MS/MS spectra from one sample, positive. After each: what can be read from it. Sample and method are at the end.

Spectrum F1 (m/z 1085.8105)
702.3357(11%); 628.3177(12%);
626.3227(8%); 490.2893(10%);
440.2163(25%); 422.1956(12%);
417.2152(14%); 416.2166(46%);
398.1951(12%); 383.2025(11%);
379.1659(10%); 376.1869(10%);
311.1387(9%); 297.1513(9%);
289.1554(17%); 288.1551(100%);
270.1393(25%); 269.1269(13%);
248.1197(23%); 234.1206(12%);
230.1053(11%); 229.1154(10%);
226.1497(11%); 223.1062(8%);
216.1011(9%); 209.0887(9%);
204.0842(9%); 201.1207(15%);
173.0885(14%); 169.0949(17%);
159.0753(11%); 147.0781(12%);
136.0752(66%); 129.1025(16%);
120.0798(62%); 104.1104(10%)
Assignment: Low-mass fragments fit 159.0753 C6H11N2O3+, 136.0752 C8H10NO+, 120.0798 C8H10N+. Commonly read as 136.0752 (tyrosine immonium), 120.0798 (phenylalanine immonium), though other structures fit. Eluted at 5.9 min.

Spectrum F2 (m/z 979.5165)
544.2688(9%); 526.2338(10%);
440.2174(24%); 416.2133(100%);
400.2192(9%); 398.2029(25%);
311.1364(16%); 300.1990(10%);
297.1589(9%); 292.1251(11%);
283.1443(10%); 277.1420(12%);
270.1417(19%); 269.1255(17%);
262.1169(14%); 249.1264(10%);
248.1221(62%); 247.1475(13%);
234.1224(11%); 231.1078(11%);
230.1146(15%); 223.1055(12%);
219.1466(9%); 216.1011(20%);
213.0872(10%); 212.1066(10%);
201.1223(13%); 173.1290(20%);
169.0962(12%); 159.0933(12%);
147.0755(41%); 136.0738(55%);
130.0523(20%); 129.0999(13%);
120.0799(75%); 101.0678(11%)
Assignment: Low-mass fragments fit 147.0755 C5H11N2O3+, 120.0799 C8H10N+. Commonly read as 120.0799 (phenylalanine immonium), though other structures fit. Eluted at 5.7 min.

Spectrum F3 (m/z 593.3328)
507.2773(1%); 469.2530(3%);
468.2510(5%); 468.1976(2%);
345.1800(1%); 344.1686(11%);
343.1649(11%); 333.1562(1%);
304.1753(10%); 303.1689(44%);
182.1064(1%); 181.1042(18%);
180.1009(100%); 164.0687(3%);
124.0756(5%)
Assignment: [M+H]+ of C33H44N4O6; best candidate, uncertain: Urobilinogen, CCC1=C(C)C(Cc2[nH]c(Cc3[nH]c(CC4NC(=O)C(C)=C4CC)c(C)c3CCC(=O)O)c(CCC(=O)O)c2C)NC1=O. Likely class: Tetrapyrroles and derivatives. Eluted at 5.3 min.
Peaks: 124.0756 = C7H10NO+; 180.1009 = C10H14NO2+; 303.1689 = C17H23N2O3+; 343.1649 = C19H23N2O4+; 344.1686 = C14H24N4O6+•; 468.2510 = C31H34NO3+ (C2H11N3O3 lost)
Possible structures for C33H44N4O6 [M+H]+ (probability): Urobilinogen, CCC1=C(C)C(Cc2[nH]c(Cc3[nH]c(CC4NC(=O)C(C)=C4CC)c(C)c3CCC(=O)O)c(CCC(=O)O)c2C)NC1=O: 65%; CCC1=C(C)C(Cc2[nH]c(Cc3[nH]c(CC4NC(=O)C(CC)=C4C)c(C)c3CCC(=O)O)c(CCC(=O)O)c2C)NC1=O: 6%; none of these: 29%

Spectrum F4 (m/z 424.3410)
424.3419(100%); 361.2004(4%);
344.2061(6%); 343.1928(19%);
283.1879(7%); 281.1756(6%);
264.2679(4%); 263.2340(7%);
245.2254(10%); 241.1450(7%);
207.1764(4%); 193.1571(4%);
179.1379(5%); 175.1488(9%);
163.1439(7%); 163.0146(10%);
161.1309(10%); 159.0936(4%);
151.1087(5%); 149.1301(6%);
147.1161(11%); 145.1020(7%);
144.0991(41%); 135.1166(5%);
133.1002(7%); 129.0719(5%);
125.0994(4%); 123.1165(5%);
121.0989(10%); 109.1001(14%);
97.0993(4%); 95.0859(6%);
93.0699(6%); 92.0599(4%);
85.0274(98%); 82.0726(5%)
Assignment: Composition C25H46NO4+; not identified further. A better scan would help confirm this. Eluted at 6.5 min.
Peaks: 85.0274 = C4H5O2+; 93.0699 = C7H9+; 95.0859 = C7H11+; 109.1001 = C8H13+; 123.1165 = C9H15+; 133.1002 = C10H13+; 135.1166 = C10H15+; 147.1161 = C11H15+; 161.1309 = C12H17+; 193.1571 = C13H21O+; 245.2254 = C18H29+ (C7H17NO4 lost); 263.2340 = C18H31O+ (C7H15NO3 lost); 264.2679 = C18H34N+ (C7H12O4 lost); 283.1879 = C16H27O4+ (C9H19N lost); 424.3419 = C25H46NO4+ precursor

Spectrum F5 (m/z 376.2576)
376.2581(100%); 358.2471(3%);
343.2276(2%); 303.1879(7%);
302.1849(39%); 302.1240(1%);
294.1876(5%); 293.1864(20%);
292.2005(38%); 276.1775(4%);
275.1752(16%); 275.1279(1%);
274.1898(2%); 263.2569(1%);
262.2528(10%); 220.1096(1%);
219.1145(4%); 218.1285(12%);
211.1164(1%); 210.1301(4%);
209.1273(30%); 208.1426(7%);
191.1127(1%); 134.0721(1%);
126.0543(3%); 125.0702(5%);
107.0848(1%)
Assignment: Likely CC(C)(C)C(=O)Nc1cc(NC(=O)C(C)(C)C)cc(NC(=O)C(C)(C)C)c1 (C21H33N3O3, [M+H]+). Likely class: Benzene and substituted derivatives. Eluted at 5.5 min.
Peaks: 125.0702 = C6H9N2O+; 126.0543 = C6H8NO2+; 208.1426 = C11H18N3O+ (C10H16O2 lost); 209.1273 = C11H17N2O2+ (C10H17NO lost); 218.1285 = C12H16N3O+ (C9H18O2 lost); 262.2528 = C18H32N+ (C3H2N2O3 lost); 274.1898 = C16H24N3O+ (C5H10O2 lost); 275.1752 = C16H23N2O2+ (*c1cc(NC(=O)C(C)(C)C)cc(NC(=O)C(C)(C)C)c1); 292.2005 = C16H26N3O2+ (*Nc1cc(NC(=O)C(C)(C)C)cc(NC(=O)C(C)(C)C)c1); 293.1864 = C19H23N3+•; 302.1849 = C17H24N3O2+ (C4H10O lost); 358.2471 = C21H32N3O2+ (H2O lost); 376.2581 = C21H34N3O3+ precursor
Possible structures for C21H33N3O3 [M+H]+ (probability): CC(C)(C)C(=O)Nc1cc(NC(=O)C(C)(C)C)cc(NC(=O)C(C)(C)C)c1: 70%; none of these: 30%

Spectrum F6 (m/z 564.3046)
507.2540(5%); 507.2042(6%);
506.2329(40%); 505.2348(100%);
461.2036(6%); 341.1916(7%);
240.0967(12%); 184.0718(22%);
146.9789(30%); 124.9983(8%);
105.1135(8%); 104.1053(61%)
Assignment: Composition C28H48NNaO7P+; not identified further. This ion alone may not settle the call. Eluted at 6.1 min.

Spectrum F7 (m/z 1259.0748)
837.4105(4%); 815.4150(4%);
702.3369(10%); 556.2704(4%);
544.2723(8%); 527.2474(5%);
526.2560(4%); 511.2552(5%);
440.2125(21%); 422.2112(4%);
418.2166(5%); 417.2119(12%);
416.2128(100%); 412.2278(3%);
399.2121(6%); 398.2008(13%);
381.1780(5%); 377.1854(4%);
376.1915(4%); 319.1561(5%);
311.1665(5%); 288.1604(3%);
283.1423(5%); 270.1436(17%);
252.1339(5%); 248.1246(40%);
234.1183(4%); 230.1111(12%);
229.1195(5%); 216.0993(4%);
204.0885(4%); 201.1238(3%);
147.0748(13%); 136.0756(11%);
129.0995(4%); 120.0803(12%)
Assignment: Low-mass fragments fit 147.0748 C5H11N2O3+, 136.0756 C8H10NO+, 120.0803 C8H10N+. Eluted at 5.5 min.

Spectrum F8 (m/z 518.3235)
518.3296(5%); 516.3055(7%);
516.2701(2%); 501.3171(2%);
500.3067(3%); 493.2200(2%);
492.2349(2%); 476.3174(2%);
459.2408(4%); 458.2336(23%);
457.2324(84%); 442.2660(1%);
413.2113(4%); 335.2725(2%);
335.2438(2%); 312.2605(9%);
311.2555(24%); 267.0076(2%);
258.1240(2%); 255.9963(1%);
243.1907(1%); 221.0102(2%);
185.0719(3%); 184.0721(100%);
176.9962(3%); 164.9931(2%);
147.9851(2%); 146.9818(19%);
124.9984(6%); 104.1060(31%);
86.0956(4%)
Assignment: C26H49NO7P+; most likely C26H48NO7P as [M+H]+. No structure assigned. Likely class: Glycerophospholipids. Eluted at 6.1 min.
Peaks: 86.0956 = C5H12N+; 104.1060 = C5H14NO+; 124.9984 = C2H6O4P+; 184.0721 = C5H15NO4P+; 311.2555 = C19H35O3+

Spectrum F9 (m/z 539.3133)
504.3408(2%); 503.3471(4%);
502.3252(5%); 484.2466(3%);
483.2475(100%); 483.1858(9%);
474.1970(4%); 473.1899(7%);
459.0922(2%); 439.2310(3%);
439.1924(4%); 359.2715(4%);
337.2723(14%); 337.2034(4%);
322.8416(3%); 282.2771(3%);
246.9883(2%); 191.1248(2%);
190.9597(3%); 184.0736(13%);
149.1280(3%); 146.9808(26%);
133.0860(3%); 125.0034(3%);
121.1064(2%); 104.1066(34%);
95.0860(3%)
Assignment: Neutral losses: C4H8 to 483.2475. Low-mass fragments fit 104.1066 C5H14NO+. Commonly read as 104.1066 (choline), though other structures fit. Eluted at 6.4 min.

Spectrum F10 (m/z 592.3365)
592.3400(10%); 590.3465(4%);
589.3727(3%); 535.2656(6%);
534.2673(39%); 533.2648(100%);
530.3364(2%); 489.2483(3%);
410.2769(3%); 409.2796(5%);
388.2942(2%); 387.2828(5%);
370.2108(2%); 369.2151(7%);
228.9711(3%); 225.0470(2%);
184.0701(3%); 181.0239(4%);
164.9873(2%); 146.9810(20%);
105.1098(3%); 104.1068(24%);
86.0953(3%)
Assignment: Composition C30H52NNaO7P+; not identified further. Eluted at 6.5 min.

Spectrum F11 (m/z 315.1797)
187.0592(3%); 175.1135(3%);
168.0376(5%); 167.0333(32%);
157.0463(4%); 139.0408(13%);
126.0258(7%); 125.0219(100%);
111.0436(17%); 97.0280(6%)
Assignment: Tentative composition C16H27O6+. Eluted at 5.9 min.
Peaks: 97.0280 = C5H5O2+; 111.0436 = C6H7O2+; 125.0219 = C6H5O3+ (C10H22O3 lost); 167.0333 = C8H7O4+ (C8H20O2 lost)

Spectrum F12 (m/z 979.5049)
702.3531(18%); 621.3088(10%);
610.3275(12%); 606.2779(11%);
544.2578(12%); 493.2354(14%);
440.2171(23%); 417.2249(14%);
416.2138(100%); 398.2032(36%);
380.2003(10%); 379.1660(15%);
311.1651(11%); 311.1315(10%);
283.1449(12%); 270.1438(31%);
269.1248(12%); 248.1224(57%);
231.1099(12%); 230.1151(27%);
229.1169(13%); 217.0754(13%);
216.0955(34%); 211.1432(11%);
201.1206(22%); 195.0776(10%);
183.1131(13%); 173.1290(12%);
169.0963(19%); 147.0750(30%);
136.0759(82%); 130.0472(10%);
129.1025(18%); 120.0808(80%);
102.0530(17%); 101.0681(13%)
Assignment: Low-mass fragments fit 169.0963 C8H13N2O2+, 147.0750 C5H11N2O3+, 120.0808 C8H10N+. Commonly read as 120.0808 (phenylalanine immonium), though other structures fit. Eluted at 5.6 min.

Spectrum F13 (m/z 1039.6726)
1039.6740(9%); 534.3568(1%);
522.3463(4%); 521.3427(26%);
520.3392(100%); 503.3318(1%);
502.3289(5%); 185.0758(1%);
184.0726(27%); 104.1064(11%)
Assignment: Tentative composition C52H101N2O14P2+. Some main peaks are unassigned, so the spectrum may be mixed. Eluted at 6.4 min.

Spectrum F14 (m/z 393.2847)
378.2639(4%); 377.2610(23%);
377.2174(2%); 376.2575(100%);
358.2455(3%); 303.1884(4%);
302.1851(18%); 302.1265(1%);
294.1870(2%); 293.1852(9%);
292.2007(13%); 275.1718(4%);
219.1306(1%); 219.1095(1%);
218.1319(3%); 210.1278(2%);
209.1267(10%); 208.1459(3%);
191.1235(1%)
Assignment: [M+NH4]+ of C21H33N3O3; best candidate, uncertain: CC(C)(C)C(=O)Nc1cc(NC(=O)C(C)(C)C)cc(NC(=O)C(C)(C)C)c1. Likely class: Benzene and substituted derivatives. Eluted at 5.5 min.
Peaks: 209.1267 = C11H17N2O2+ (C10H20N2O lost); 292.2007 = C16H26N3O2+ (C5H11NO lost); 293.1852 = C16H25N2O3+ (C5H12N2 lost); 302.1851 = C19H26O3+•; 376.2575 = C21H34N3O3+ (NH3 lost)
Possible structures for C21H33N3O3 [M+NH4]+ (probability): CC(C)(C)C(=O)Nc1cc(NC(=O)C(C)(C)C)cc(NC(=O)C(C)(C)C)c1: 67%; N-[3,5-bis(2-methylbutanoylamino)phenyl]-2-methylbutanamide, CCC(C)C(=O)Nc1cc(NC(=O)C(C)CC)cc(NC(=O)C(C)CC)c1: 5%; none of these: 28%

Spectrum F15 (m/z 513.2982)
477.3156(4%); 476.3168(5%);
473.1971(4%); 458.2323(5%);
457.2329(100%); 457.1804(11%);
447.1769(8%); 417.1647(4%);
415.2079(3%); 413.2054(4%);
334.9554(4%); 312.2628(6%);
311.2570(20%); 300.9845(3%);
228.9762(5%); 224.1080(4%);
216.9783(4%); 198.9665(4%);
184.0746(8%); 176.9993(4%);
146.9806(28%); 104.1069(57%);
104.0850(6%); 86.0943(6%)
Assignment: Neutral losses: C4H8 to 457.2329. Low-mass fragments fit 104.1069 C5H14NO+. Commonly read as 104.1069 (choline), though other structures fit. Eluted at 6.1 min.

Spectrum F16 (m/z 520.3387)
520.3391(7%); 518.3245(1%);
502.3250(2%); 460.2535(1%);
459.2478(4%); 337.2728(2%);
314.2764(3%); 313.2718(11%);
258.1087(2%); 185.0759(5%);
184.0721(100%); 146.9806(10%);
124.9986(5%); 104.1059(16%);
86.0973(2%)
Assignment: Tentatively the lipid LPC 18:2 (C26H50NO7P, [M+H]+). Eluted at 6.4 min.
Peaks: 104.1059 = C5H14NO+; 124.9986 = C2H6O4P+; 184.0721 = C5H15NO4P+; 313.2718 = C19H37O3+; 520.3391 = C26H51NO7P+ precursor

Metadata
Source: Homo sapiens
MS platform: maXis
Sample metadata: material: plasma
Data set: S aureus infection biomarkers
Repository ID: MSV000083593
